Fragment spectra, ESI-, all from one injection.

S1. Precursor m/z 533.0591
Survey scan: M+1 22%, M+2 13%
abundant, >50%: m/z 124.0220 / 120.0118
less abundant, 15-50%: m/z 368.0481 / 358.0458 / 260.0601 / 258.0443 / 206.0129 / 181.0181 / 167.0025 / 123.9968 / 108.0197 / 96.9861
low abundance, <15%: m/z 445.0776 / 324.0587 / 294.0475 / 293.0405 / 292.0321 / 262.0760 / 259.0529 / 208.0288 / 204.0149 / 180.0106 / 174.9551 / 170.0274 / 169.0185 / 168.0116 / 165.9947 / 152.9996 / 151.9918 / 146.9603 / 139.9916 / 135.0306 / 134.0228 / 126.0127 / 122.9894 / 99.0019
Formula: undetermined. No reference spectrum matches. Retention time: 340 s. CE 35.

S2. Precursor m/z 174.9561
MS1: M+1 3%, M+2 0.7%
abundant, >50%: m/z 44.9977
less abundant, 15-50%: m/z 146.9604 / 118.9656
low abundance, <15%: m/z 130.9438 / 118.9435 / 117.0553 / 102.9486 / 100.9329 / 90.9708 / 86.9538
Likely inorganic or metal-containing ion. Estimated probability 0.80. Retention time: 341 s. CE 35.

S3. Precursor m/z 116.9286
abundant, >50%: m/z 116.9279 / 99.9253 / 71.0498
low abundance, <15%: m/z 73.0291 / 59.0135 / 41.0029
Formula: undetermined. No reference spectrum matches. The spectrum may be mixed. Retention time: 345 s. CE 35.

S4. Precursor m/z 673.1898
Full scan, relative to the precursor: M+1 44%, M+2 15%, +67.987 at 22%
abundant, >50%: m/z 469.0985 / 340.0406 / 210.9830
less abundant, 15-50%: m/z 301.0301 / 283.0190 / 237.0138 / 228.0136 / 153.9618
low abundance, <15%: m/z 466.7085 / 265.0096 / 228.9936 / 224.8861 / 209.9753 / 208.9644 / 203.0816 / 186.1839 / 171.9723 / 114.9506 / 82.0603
Tentative formulas, best first: C23H39N4O15P2- 0.42. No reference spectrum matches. Retention time: 346 s. CE 35.

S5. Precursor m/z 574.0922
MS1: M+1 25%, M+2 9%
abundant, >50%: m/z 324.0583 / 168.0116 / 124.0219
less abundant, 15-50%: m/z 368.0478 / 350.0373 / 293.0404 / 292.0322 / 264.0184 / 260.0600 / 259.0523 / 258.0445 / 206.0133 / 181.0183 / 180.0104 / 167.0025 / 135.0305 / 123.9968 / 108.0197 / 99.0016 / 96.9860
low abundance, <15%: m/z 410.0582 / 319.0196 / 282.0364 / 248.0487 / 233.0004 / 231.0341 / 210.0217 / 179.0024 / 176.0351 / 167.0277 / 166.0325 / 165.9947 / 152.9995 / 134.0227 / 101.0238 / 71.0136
Formula: undetermined. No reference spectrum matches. Retention time: 347 s. CE 35.

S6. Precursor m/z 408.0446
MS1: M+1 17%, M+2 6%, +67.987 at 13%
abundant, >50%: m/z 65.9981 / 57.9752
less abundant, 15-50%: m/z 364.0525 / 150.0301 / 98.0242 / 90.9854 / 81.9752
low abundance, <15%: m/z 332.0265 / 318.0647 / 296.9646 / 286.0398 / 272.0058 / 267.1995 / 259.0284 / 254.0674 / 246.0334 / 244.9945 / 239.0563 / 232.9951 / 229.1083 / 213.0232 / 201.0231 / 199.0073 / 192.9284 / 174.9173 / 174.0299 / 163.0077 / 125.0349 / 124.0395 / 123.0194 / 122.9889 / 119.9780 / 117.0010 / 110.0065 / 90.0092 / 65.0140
Precursor loses CO2 to 364.0525. Formula: undetermined. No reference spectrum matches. Retention time: 348 s. CE 35.

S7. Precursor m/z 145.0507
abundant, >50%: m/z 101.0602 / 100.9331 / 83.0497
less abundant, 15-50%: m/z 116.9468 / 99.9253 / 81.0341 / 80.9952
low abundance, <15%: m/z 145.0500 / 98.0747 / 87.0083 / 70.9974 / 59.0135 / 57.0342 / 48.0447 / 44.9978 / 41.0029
Ion formula C6H9O4-; adduct and structure open. Some main peaks are unassigned, so the spectrum may be mixed. The spectrum may be mixed. Retention time: 350 s. CE 35.

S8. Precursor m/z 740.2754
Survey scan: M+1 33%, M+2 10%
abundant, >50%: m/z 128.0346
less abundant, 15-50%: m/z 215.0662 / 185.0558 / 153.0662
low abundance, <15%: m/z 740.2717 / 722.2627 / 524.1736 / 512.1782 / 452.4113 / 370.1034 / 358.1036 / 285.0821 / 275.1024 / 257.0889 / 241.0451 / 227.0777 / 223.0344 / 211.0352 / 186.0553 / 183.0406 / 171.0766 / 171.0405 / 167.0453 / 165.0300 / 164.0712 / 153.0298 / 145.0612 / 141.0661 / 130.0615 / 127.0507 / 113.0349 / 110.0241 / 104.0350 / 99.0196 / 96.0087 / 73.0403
Formula: undetermined. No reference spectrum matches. Retention time: 351 s. CE 35.

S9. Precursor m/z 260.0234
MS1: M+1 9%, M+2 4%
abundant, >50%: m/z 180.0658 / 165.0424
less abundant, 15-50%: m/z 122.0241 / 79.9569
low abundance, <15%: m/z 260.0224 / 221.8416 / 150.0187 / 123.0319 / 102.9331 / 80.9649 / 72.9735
Tentatively (4-acetamido-2-methoxyphenyl) hydrogen sulfate, COc1cc(NC(C)=O)ccc1OS(=O)(=O)O or a related isomer (C9H11NO6S, [M-H]-). Likely class: Organic sulfuric acids and derivatives. Estimated probability 0.51. Retention time: 352 s. CE 35.
Ranked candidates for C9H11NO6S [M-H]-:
  (4-acetamido-2-methoxyphenyl) hydrogen sulfate, COc1cc(NC(C)=O)ccc1OS(=O)(=O)O: 0.16
  none of these: 0.84
Fragment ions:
  m/z 260.0224 C9H10NO6S- (precursor)
  m/z 180.0658 C9H10NO3- (loss of SO3)
  m/z 165.0424 C8H7NO3-•
  m/z 122.0241 C6H4NO2-

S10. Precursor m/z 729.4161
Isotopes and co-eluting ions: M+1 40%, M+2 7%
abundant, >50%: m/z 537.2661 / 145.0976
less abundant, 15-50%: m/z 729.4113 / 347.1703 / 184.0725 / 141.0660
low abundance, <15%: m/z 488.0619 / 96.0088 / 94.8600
Formula: undetermined. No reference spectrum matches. Retention time: 356 s. CE 35.

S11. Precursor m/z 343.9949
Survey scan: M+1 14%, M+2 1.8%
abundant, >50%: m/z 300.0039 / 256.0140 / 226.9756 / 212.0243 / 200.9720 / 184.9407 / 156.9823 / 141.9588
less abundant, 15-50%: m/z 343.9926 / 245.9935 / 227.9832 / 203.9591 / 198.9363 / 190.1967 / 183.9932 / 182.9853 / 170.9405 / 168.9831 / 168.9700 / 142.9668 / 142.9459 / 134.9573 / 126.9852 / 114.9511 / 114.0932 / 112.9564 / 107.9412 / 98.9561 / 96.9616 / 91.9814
Likely inorganic or metal-containing ion. Estimated probability 0.80. Retention time: 357 s. CE 35.

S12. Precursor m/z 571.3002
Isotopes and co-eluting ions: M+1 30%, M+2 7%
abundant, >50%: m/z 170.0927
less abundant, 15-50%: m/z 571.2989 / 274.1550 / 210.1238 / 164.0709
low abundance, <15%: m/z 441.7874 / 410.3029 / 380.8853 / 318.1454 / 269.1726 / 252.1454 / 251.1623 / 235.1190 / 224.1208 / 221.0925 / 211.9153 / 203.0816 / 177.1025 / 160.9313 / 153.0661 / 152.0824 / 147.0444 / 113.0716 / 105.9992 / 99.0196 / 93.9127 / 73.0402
Tentatively NC(N)=NCCCC(N)C(=O)N1CCCC1C(=O)N1CCCC1C(=O)NCC(=O)NC(Cc1ccccc1)C(=O)O or a related isomer (C27H40N8O6, [M-H]-). Likely class: Polypeptides. Estimated probability 0.52. Retention time: 359 s. CE 35.
Ranked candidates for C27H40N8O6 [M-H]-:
  NC(N)=NCCCC(N)C(=O)N1CCCC1C(=O)N1CCCC1C(=O)NCC(=O)NC(Cc1ccccc1)C(=O)O: 0.18
  NC(N)=NCCCC(NC(=O)C1CCCN1)C(=O)N1CCCC1C(=O)NCC(=O)NC(Cc1ccccc1)C(=O)O (in silico): 0.03
  none of these: 0.79
Fragment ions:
  m/z 571.2989 C27H39N8O6- (precursor)
  m/z 318.1454 C17H16N7-
  m/z 274.1550 C15H20N3O2-
  m/z 252.1454 C11H18N5O2-
  m/z 235.1190 C11H15N4O2-
  m/z 210.1238 C10H16N3O2-
  m/z 203.0816 C11H11N2O2-
  m/z 177.1025 C10H13N2O-
  m/z 170.0927 C7H12N3O2-
  m/z 164.0709 C9H10NO2-
  m/z 147.0444 C9H7O2-
  m/z 113.0716 C5H9N2O-
  m/z 73.0402 C2H5N2O-

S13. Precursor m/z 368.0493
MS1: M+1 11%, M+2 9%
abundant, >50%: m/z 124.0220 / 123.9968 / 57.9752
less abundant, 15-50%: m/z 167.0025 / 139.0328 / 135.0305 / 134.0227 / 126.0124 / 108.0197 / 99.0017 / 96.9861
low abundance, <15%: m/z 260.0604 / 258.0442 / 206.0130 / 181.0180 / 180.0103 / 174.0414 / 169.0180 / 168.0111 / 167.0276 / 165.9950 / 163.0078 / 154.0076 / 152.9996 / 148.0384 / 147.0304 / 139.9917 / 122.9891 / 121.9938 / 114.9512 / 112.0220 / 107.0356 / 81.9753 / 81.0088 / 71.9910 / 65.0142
Ion C13H14N5O4S2-, likely [M-H]- of C13H15N5O4S2; structure open. Estimated probability 0.78. Retention time: 360 s. CE 35.
Ranked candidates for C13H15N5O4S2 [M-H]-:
  CC1OC(=O)C2=C1CSC(CNC(=O)C(=NO)c1csc(N)n1)N2: 0.15
  none of these: 0.85
Fragment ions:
  m/z 260.0604 C11H10N5OS-
  m/z 258.0442 C11H8N5OS-
  m/z 206.0130 C7H4N5OS-
  m/z 181.0180 C6H5N4OS-
  m/z 180.0103 C6H4N4OS-•
  m/z 169.0180 C5H5N4OS-
  m/z 168.0111 C7H6NO2S-
  m/z 167.0276 C7H7N2OS-
  m/z 167.0025 C5H3N4OS-
  m/z 154.0076 C5H4N3OS-
  m/z 152.9996 C5H3N3OS-•
  m/z 139.9917 C4H2N3OS-
  m/z 139.0328 C6H7N2S-
  m/z 126.0124 C4H4N3S-
  m/z 124.0220 C6H6NS-
  m/z 123.9968 C4H2N3S-
  m/z 112.0220 C5H6NS-
  m/z 108.0197 C4H2N3O-
  m/z 107.0356 C4H3N4-
  m/z 99.0017 C3H3N2S-
  m/z 96.9861 C3HN2S-
  m/z 81.9753 C3NS-
  m/z 81.0088 C3HN2O-
  m/z 71.9910 C2H2NS-
  m/z 65.0142 C3HN2-
  m/z 57.9752 CNS-

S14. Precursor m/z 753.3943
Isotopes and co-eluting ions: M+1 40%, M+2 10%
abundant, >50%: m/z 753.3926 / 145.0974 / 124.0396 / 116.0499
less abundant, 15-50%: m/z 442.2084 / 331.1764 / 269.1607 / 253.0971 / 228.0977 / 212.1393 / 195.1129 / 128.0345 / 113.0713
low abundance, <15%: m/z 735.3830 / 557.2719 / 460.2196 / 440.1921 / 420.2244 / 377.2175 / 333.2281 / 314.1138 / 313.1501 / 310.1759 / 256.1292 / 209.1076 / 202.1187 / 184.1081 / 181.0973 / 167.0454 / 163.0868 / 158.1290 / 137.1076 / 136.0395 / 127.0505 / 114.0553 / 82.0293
Formula: undetermined. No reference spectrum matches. Retention time: 361 s. CE 35.

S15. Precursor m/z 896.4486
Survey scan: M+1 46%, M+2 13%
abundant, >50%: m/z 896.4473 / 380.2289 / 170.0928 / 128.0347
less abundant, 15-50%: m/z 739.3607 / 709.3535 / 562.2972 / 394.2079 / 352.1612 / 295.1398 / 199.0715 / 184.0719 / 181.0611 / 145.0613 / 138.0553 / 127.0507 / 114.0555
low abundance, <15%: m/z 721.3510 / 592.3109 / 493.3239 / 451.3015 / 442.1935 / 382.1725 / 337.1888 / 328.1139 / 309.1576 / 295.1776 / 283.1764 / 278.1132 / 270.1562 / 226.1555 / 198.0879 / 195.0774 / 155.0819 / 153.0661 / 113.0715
Formula: undetermined. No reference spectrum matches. Retention time: 363 s. CE 35.

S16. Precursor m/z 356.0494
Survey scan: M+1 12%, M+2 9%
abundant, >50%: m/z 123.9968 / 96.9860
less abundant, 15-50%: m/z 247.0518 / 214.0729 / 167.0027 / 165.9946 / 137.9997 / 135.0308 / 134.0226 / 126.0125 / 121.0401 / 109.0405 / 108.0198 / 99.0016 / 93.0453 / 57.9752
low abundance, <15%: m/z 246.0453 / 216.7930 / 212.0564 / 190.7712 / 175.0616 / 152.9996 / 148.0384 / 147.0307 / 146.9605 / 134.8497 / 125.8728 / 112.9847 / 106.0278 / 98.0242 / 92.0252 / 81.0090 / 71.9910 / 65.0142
Best ion formula, uncertain: C12H14N5O4S2-. Estimated probability 0.83. Retention time: 363 s. CE 35.
Fragment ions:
  m/z 247.0518 C10H9N5OS-•
  m/z 214.0729 C10H8N5O-
  m/z 175.0616 C8H7N4O-
  m/z 167.0027 C5H3N4OS-
  m/z 152.9996 C5H3N3OS-•
  m/z 137.9997 C4H2N4S-•
  m/z 126.0125 C4H4N3S-
  m/z 123.9968 C4H2N3S-
  m/z 121.0401 C6H5N2O-
  m/z 109.0405 C5H5N2O-
  m/z 108.0198 C4H2N3O-
  m/z 106.0278 C4H2N4-•
  m/z 99.0016 C3H3N2S-
  m/z 98.0242 C4H4NO2-
  m/z 96.9860 C3HN2S-
  m/z 93.0453 C5H5N2-
  m/z 92.0252 C4H2N3-
  m/z 81.0090 C3HN2O-
  m/z 71.9910 C2H2NS-
  m/z 65.0142 C3HN2-
  m/z 57.9752 CNS-

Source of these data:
Organism: Homo sapiens
Mass spectrometer: Thermo Orbitrap Fusion Lumos Tribrid
Run details: material: bone marrow serum; method: reversed-phase negative; treatment: CD19 CAR T cell therapy; time: day 28 after CAR T infusion; clinical group: leukemia, short-term responder to CD19 CAR T therapy; sample source: Bone marrow serum
Dataset: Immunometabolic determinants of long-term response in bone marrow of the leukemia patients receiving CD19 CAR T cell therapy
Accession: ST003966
